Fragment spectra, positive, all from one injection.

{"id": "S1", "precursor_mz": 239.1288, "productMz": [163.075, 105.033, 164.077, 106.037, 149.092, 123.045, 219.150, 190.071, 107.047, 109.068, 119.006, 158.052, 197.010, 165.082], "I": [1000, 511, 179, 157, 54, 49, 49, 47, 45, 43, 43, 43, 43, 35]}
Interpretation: C13H19O4+; most likely C13H18O4 as [M+H]+. No structure assigned. Class: Benzene and substituted derivatives. This scan alone may not settle the call. It comes off at 4.0 min.
Structure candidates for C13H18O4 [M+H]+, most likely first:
  1-(2-hydroxypropoxy)propan-2-yl benzoate, CC(O)COCC(C)OC(=O)c1ccccc1: 0.16
  1-(1-hydroxypropan-2-yloxy)propan-2-yl benzoate, CC(CO)OCC(C)OC(=O)c1ccccc1: 0.07
  2-(2-hydroxypropoxy)propyl benzoate, CC(O)COC(C)COC(=O)c1ccccc1: 0.07
  3-(3-hydroxypropoxy)propyl benzoate, O=C(OCCCOCCCO)c1ccccc1: 0.05
  2-(1-hydroxypropan-2-yloxy)propyl benzoate, CC(CO)OC(C)COC(=O)c1ccccc1: 0.04
  something else: 0.61
Peak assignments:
  m/z 105.033 C7H5O+
  m/z 123.045 C7H7O2+
  m/z 163.075 C10H11O2+ (C3H8O2 lost)

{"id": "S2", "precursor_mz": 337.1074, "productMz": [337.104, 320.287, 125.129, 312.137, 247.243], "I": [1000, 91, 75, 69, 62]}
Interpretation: Best ion formula, uncertain: C18H18NaO5+. This ion alone may not settle the call. It comes off at 6.4 min.

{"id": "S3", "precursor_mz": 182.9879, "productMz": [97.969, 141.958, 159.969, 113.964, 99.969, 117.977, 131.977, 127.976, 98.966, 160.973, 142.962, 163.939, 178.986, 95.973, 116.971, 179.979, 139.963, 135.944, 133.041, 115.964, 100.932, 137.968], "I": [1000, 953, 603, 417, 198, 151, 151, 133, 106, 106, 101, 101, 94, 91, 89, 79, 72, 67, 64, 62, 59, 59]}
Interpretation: Reads as inorganic or metal-containing ion. It comes off at 10.0 min.

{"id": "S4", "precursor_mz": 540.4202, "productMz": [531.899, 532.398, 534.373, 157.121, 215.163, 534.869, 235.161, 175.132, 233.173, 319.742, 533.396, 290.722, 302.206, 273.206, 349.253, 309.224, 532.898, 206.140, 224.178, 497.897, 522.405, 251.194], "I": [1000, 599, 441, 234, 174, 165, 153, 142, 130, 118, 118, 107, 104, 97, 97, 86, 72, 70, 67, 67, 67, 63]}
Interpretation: Best ion formula, uncertain: C29H59NNaO6+. This ion alone may not settle the call. Some main peaks are unassigned, so the spectrum may be mixed. It comes off at 7.9 min.

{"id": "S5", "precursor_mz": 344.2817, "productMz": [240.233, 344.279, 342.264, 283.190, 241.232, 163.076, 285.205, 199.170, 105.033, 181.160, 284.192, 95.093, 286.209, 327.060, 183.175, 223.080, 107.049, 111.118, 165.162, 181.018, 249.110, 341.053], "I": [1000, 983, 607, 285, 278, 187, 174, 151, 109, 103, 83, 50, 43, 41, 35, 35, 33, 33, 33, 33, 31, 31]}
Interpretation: Best ion formula, uncertain: C19H38NO4+. This scan alone may not settle the call. It comes off at 4.6 min.
Peak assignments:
  m/z 105.033 C7H5O+
  m/z 163.076 C10H11O2+
  m/z 199.170 C12H23O2+
  m/z 240.233 C15H30NO+
  m/z 285.205 C16H29O4+ (C3H9N lost)
  m/z 344.279 precursor

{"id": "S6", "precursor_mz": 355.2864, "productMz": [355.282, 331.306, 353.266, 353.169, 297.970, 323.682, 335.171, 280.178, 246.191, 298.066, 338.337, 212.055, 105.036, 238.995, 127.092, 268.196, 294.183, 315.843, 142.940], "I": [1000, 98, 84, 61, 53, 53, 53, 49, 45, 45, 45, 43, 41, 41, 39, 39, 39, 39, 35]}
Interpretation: Best ion formula, uncertain: C21H39O4+. This scan alone may not settle the call. It comes off at 6.7 min.

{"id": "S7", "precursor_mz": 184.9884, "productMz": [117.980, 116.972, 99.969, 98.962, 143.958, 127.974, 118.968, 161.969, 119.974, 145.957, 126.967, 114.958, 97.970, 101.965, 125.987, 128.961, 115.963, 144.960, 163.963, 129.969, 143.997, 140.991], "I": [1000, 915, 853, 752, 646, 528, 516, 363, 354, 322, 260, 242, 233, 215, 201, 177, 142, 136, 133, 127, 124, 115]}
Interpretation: Reads as inorganic or metal-containing ion. This scan alone may not settle the call. It comes off at 9.9 min.

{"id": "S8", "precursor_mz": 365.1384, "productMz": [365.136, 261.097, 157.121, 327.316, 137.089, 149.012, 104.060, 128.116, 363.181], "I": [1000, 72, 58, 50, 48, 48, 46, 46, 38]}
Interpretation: Best ion formula, uncertain: C20H22NaO5+. This ion alone may not settle the call. It comes off at 5.0 min.

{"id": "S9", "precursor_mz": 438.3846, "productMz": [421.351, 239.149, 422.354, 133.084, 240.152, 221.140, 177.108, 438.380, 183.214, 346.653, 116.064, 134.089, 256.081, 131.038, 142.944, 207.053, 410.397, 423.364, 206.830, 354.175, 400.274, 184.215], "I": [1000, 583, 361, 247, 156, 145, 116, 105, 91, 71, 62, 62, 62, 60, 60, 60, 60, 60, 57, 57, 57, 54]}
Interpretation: C23H52NO6+; most likely C23H48O6 as [M+NH4]+. No structure assigned. It comes off at 6.7 min.
Structure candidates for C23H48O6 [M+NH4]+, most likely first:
  2-[2-[2-[2-(2-tridecoxyethoxy)ethoxy]ethoxy]ethoxy]ethanol, CCCCCCCCCCCCCOCCOCCOCCOCCOCCO: 0.14
  CC(C)CCCCCCCCCCOCCOCCOCCOCCOCCO: 0.04
  something else: 0.82
Peak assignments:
  m/z 239.149 C10H23O6+
  m/z 421.351 C23H49O6+ (NH3 lost)
  m/z 438.380 precursor

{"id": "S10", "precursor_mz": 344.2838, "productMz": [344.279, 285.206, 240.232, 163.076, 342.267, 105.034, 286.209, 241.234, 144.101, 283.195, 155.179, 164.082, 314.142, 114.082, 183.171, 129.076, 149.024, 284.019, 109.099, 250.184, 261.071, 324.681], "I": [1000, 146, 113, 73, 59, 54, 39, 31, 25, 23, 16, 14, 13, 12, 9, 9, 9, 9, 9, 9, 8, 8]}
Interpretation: Best ion formula, uncertain: C19H38NO4+. It comes off at 4.7 min.
Peak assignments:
  m/z 105.034 C7H5O+
  m/z 109.099 C8H13+
  m/z 144.101 C7H14NO2+
  m/z 155.179 C11H23+
  m/z 163.076 C10H11O2+
  m/z 240.232 C15H30NO+
  m/z 285.206 C16H29O4+ (C3H9N lost)
  m/z 344.279 precursor

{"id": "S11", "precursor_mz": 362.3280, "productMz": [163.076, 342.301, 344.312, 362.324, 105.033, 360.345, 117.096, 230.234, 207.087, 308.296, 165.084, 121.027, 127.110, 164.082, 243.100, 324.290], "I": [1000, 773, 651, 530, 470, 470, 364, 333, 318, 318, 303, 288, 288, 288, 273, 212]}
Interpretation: Best ion formula, uncertain: C20H44NO4+. This scan alone may not settle the call. It comes off at 5.2 min.

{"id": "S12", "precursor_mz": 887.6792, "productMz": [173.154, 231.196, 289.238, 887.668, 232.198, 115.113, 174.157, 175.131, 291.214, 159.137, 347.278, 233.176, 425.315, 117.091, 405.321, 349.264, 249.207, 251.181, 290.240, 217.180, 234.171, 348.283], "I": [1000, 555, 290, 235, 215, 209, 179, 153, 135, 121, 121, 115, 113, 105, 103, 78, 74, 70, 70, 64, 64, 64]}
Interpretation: Best ion formula, uncertain: C45H95N2O14+. This ion alone may not settle the call. It comes off at 7.8 min.
Peak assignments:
  m/z 115.113 C7H15O+
  m/z 117.091 C6H13O2+
  m/z 159.137 C9H19O2+
  m/z 173.154 C10H21O2+
  m/z 175.131 C9H19O3+
  m/z 217.180 C12H25O3+
  m/z 231.196 C13H27O3+
  m/z 251.181 C12H27O5+
  m/z 291.214 C15H31O5+
  m/z 347.278 C19H39O5+
  m/z 887.668 precursor

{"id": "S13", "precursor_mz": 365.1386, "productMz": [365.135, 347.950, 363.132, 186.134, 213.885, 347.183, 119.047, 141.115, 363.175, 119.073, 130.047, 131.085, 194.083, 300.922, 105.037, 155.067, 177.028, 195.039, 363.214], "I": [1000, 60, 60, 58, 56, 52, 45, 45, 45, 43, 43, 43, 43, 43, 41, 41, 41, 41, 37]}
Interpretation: Best ion formula, uncertain: C20H22NaO5+. This ion alone may not settle the call. It comes off at 3.4 min.

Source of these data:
Species: Homo sapiens
Mass spectrometer: maXis
This injection: material: skin swab
Project: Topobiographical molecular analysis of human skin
